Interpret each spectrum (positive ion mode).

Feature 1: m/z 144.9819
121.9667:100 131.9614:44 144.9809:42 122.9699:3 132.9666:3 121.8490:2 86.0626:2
Reads as inorganic or metal-containing ion. (p = 0.80). Retention 593 s.

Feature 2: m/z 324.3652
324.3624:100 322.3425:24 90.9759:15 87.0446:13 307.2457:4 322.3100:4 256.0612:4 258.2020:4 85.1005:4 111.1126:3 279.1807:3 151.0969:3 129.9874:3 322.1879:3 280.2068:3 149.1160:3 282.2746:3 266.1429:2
Low-mass fragments fit 87.0446 C4H7O2+, 85.1005 C6H13+. Retention 593 s.

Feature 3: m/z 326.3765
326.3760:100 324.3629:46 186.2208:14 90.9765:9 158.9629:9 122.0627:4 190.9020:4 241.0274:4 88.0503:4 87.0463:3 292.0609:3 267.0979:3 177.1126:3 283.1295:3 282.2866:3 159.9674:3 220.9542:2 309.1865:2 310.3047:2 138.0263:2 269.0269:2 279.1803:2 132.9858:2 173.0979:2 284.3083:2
Ion formula probably C22H48N+. This scan alone may not settle the call. Retention 594 s.

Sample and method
Mass spectrometer: maXis
Study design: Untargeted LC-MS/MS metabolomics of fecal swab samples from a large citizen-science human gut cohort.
Run type: blank
Data set: AmericanGut3K dataset
